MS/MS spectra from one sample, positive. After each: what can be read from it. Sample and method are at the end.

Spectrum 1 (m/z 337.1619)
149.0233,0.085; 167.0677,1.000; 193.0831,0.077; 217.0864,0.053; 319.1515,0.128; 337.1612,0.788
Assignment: Tentative composition C16H26NaO6+. Estimated probability 0.82. RT = 668 s.
Peak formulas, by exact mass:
149.0233 C8H5O3+
167.0677 C7H12NaO3+
193.0831 C9H14NaO3+
319.1515 C16H24NaO5+
337.1612 C16H26NaO6+ precursor

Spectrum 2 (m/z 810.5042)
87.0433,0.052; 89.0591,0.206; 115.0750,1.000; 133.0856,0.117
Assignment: By mass alone: 133.0856 C6H13O3+, 115.0750 C6H11O2+, 89.0591 C4H9O2+, 87.0433 C4H7O2+. RT = 687 s

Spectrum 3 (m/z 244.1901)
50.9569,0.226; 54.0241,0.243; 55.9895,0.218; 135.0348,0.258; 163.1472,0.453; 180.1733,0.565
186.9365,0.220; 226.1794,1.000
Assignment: Likely N-Undecanoylglycine, CCCCCCCCCCC(=O)NCC(=O)O or a close isomer (C13H25NO3, [M+H]+). Estimated probability 0.84. RT = 710 s.
Possible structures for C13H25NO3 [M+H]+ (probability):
N-Undecanoylglycine, CCCCCCCCCCC(=O)NCC(=O)O 0.84
other 0.16
Peak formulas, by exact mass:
163.1472 C12H19+
180.1733 C12H22N+
226.1794 C13H24NO2+

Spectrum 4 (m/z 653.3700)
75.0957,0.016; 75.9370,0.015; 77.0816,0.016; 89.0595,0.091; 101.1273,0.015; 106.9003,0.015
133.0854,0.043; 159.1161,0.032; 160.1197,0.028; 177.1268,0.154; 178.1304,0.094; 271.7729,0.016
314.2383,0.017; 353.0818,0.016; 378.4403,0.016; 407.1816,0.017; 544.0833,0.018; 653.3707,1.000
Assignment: By mass alone: 159.1161 C12H15+, 133.0854 C6H13O3+, 89.0595 C4H9O2+. RT = 712 s

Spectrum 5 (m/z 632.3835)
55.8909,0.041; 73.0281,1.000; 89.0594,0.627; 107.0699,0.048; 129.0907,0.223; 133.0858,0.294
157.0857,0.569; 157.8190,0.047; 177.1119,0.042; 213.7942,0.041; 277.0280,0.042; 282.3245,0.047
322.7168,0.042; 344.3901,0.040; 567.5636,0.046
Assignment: Tentative composition C28H58NO14+. This spectrum alone may not be enough to confirm it. Estimated probability 0.66. RT = 718 s.
Possible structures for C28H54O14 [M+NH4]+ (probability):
CCCCCC(=O)OCCOCCOCCOCCOCCOCCOCCOCCOCCOCCOCC(=O)O 0.35
other 0.65
Peak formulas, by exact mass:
73.0281 C3H5O2+
89.0594 C4H9O2+
107.0699 C4H11O3+
129.0907 C7H13O2+
133.0858 C6H13O3+
157.0857 C8H13O3+
177.1119 C8H17O4+

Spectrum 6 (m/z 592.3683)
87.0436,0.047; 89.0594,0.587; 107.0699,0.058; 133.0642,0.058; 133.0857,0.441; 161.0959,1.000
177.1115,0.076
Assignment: Tentative composition C29H54NO11+. This spectrum alone may not be enough to confirm it. Estimated probability 0.57. RT = 719 s.
Peak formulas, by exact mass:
87.0436 C4H7O2+
89.0594 C4H9O2+
107.0699 C4H11O3+
133.0642 C9H9O+
133.0857 C6H13O3+
161.0959 C11H13O+
177.1115 C8H17O4+

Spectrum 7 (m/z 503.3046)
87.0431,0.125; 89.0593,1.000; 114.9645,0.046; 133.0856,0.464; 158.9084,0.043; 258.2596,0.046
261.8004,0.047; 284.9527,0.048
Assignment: [M+H]+ of C22H46O12, probably undecaethylene glycol, OCCOCCOCCOCCOCCOCCOCCOCCOCCOCCOCCO. Likely class: Organooxygen compounds. Estimated probability 0.85. RT = 723 s.
Possible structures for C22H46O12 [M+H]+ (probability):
undecaethylene glycol, OCCOCCOCCOCCOCCOCCOCCOCCOCCOCCOCCO 0.85
other 0.15
Peak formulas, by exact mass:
87.0431 C4H7O2+
89.0593 C4H9O2+ from *CCOCCO
133.0856 C6H13O3+ from *CCOCCOCCO

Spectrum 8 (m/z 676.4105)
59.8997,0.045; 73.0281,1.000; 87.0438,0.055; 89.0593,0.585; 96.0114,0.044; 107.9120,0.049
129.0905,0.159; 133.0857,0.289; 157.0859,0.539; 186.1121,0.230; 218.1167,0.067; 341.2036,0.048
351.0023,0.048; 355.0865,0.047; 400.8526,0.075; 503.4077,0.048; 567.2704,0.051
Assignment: By mass alone: 157.0859 C8H13O3+, 133.0857 C6H13O3+, 129.0905 C7H13O2+, 89.0593 C4H9O2+, 87.0438 C4H7O2+, 73.0281 C3H5O2+. RT = 729 s

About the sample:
Source given for the study: environmental samples
MS platform: Q Exactive
Study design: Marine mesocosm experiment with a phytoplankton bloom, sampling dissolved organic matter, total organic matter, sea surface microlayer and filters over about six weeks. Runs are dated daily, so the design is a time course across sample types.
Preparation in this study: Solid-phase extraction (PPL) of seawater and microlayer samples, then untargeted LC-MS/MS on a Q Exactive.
Sample metadata: material: sea surface microlayer; setting: seaspray mesocosm; extract: solid-phase extraction (PPL)
Dataset: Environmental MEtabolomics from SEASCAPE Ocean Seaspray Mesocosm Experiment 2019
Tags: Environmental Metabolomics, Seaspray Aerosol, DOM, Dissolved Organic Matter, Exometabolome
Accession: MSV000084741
